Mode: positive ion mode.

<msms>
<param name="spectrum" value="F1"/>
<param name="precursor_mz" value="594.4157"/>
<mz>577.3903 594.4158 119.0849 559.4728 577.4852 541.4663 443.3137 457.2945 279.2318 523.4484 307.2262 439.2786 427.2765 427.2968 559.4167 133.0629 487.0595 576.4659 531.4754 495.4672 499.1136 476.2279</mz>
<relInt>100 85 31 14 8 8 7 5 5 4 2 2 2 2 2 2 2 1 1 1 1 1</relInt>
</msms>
Tentative formulas, best first: C37H56NO5+ (50% of fragment height). The first would be C37H52O5 as [M+NH4]+. Under C37H56NO5+: main product ions: 577.3903 C37H53O5+, 457.2945 C28H41O5+, 443.3137 C28H43O4+, 279.2318 C18H31O2+, 119.0849 C9H11+. Retention time: 4.3 min.

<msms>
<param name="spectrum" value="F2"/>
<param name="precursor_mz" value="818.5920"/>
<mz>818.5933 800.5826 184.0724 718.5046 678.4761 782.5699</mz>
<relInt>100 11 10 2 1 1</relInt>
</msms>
C44H85NO10P+; most likely C44H84NO10P as [M+H]+. No structure assigned. Likely class: Glycerophospholipids. Confidence 0.80. Retention time: 4.3 min.
Peak formulas, by exact mass: m/z 818.5933 C44H85NO10P+ precursor | m/z 800.5826 C44H83NO9P+ (loss of H2O) | m/z 782.5699 C44H81NO8P+ (loss of 2 H2O) | m/z 184.0724 C5H15NO4P+

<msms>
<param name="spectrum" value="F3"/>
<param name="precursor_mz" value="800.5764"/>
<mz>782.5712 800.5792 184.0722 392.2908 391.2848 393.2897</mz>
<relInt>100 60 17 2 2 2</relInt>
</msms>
A weak lead: PC 36:3;O, C44H82NO9P, [M+H]+. Confidence 0.58. Retention time: 4.4 min.
Peak formulas, by exact mass: m/z 800.5792 C44H83NO9P+ precursor | m/z 782.5712 C44H81NO8P+ (loss of H2O) | m/z 184.0722 C5H15NO4P+

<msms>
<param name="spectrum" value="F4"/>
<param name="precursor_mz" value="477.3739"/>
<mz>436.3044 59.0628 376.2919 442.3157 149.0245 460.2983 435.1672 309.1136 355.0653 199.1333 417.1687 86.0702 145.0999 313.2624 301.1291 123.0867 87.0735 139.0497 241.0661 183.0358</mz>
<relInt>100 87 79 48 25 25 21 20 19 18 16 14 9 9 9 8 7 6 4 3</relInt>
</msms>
Fragments with one fitting formula: 139.0497 C6H7N2O2+, 86.0702 C3H8N3+. Retention time: 4.5 min.

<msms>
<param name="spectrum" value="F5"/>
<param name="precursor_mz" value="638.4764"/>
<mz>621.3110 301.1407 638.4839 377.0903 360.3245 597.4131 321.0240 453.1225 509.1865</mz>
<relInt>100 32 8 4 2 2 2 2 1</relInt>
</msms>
Tentative composition C33H69NO8P+. A better scan would help confirm this. Much of the strong signal is not assigned to this ion. Retention time: 4.5 min.

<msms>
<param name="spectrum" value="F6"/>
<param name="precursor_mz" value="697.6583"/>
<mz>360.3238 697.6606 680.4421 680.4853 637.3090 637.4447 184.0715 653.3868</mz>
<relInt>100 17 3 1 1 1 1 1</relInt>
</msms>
Tentative composition C44H86N2NaO2+. Confidence 0.76. Retention time: 4.5 min.

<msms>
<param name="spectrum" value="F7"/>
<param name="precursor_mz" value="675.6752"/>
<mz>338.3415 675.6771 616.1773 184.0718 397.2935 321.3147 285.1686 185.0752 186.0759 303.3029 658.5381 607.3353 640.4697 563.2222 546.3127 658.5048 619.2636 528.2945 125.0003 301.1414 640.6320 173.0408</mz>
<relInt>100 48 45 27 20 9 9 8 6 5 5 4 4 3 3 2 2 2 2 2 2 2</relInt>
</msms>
A weak lead: FA 22:1 amide, C22H43NO, [2M+H]+. Another ion of the same compound would help confirm this. Confidence 0.61. Retention time: 4.5 min.
Peak formulas, by exact mass: m/z 675.6771 C44H87N2O2+ precursor | m/z 338.3415 C22H44NO+ | m/z 321.3147 C22H41O+ | m/z 303.3029 C22H39+

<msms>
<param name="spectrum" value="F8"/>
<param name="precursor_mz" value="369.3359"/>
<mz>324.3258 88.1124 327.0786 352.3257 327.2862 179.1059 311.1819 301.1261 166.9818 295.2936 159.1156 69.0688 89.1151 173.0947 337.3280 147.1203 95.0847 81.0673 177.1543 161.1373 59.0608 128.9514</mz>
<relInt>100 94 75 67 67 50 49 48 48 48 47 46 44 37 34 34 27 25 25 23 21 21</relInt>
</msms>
Fragments with one fitting formula: 95.0847 C7H11+, 88.1124 C5H14N+, 69.0688 C5H9+, 59.0608 C2H7N2+. Retention time: 4.5 min.

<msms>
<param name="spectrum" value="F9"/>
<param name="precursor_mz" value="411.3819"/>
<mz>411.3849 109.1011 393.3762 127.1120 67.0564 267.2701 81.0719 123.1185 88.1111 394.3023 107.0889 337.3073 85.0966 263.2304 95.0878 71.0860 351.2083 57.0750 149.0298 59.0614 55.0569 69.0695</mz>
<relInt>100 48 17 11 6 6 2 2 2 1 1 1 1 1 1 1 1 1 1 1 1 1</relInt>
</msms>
Tentative composition C26H51O3+. A better scan would help confirm this. Confidence 0.69. Retention time: 4.6 min.
Peak formulas, by exact mass: m/z 411.3849 C26H51O3+ precursor | m/z 127.1120 C8H15O+ | m/z 109.1011 C8H13+
Candidates for C26H50O3 [M+H]+, with the chance of each: 4-(oxolan-2-yl)butan-2-yl octadecanoate, CCCCCCCCCCCCCCCCCC(=O)OC(C)CCC1CCCO1 10% | octyl (Z,12R)-12-hydroxyoctadec-9-enoate, CCCCCCCCOC(=O)CCCCCCCC=CCC(O)CCCCCC 3% | none of these 87%

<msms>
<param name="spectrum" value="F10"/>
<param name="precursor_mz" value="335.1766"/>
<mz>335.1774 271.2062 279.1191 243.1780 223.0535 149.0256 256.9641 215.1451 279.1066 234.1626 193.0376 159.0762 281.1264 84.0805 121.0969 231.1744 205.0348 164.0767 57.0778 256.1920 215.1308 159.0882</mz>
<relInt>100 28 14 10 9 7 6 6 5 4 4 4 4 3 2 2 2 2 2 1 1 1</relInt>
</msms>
Fragments with one fitting formula: 121.0969 C4H13N2O2+, 84.0805 C5H10N+. Retention time: 4.6 min.

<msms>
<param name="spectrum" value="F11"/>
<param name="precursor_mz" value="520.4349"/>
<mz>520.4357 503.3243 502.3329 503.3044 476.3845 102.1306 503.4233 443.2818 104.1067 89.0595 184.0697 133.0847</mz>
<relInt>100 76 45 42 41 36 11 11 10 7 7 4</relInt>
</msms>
Fragments with one fitting formula: 104.1067 C5H14NO+, 89.0595 C4H9O2+. Retention time: 4.6 min.

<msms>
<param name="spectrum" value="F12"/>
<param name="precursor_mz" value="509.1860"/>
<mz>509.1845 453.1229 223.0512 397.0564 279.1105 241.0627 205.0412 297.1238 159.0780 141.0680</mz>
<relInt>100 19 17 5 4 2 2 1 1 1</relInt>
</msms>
Reads as metal adduct ion. Confidence 0.66. Retention time: 4.7 min.

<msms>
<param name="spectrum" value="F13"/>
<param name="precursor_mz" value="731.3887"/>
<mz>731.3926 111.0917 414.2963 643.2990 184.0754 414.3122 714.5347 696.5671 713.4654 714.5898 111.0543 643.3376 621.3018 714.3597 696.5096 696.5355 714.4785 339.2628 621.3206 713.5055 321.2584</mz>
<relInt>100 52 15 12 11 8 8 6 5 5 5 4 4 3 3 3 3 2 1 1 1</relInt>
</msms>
Fragments with one fitting formula: 111.0917 C6H11N2+, 111.0543 C5H7N2O+. Tentative formulas, best first: C42H55N2O9+ (67% of fragment height). Retention time: 4.7 min.

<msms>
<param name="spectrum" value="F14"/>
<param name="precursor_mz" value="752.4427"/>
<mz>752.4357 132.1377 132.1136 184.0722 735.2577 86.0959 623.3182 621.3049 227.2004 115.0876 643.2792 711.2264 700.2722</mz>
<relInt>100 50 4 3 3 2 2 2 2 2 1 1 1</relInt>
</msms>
Fragments with one fitting formula: 132.1377 C7H18NO+, 132.1136 C5H14N3O+. Retention time: 4.7 min.

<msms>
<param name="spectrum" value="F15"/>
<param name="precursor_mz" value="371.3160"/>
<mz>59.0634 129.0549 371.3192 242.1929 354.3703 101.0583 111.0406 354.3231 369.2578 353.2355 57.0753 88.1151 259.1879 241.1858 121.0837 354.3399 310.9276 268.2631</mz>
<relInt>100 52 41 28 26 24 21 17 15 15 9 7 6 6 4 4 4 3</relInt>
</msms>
The ion is C22H43O4+. A better scan would help confirm this. Retention time: 5.0 min.

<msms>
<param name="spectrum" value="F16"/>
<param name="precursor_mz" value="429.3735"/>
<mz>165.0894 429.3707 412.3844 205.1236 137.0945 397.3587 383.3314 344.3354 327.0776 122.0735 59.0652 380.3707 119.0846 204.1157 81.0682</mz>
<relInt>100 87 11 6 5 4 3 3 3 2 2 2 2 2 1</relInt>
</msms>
Tentative composition C29H49O2+. This spectrum alone may not be enough to confirm it. Retention time: 5.0 min.

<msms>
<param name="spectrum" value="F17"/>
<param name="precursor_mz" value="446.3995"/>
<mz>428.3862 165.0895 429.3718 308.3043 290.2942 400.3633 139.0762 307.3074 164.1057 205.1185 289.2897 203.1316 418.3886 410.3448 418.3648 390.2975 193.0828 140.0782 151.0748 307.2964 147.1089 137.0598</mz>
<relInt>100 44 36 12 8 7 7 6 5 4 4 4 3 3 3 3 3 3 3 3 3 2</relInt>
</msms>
Precursor loses NH3 to 429.3718, H2O to 428.3862. Retention time: 5.0 min.

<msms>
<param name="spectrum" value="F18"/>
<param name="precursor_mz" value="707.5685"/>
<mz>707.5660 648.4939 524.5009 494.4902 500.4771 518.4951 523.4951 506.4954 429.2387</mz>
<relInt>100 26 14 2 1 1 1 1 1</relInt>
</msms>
Precursor loses C3H9N to 648.4939. Tentative formulas, best first: C38H80N2O7P+ (95% of fragment height). Retention time: 5.2 min.

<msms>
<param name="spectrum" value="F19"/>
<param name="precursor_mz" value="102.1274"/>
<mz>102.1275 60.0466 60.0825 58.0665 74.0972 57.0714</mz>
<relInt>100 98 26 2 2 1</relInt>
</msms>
Tentative composition C6H16N+. May be an in-source fragment. Retention time: 5.4 min.

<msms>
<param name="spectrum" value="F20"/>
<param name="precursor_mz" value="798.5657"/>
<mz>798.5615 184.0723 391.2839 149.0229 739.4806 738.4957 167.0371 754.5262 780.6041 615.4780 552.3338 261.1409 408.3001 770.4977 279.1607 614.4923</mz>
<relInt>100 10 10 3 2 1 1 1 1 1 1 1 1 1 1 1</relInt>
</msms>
Probably PC 36:4;O, C44H80NO9P, as [M+H]+. Confidence 0.73. Retention time: 5.5 min.
Peak formulas, by exact mass: m/z 798.5615 C44H81NO9P+ precursor | m/z 615.4780 C42H63O3+ | m/z 391.2839 C24H39O4+ | m/z 184.0723 C5H15NO4P+ | m/z 149.0229 C8H5O3+

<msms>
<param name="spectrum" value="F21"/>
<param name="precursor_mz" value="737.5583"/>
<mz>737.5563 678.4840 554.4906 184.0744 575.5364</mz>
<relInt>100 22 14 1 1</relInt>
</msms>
C40H79N2NaO6P+; most likely C40H79N2O6P as [M+Na]+. No structure assigned. Confidence 0.99. Retention time: 5.6 min.
Peak formulas, by exact mass: m/z 737.5563 C40H79N2NaO6P+ precursor | m/z 678.4840 C37H70NNaO6P+ (loss of C3H9N)

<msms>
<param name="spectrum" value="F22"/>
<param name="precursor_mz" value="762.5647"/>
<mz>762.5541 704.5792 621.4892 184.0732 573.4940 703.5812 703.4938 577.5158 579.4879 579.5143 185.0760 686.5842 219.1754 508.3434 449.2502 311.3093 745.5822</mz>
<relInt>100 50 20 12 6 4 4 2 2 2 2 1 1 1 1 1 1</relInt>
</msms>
Tentative composition C41H81NO9P+. Retention time: 5.7 min.

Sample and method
Run type: pooled QC
Method: QTOF positive mode
Study: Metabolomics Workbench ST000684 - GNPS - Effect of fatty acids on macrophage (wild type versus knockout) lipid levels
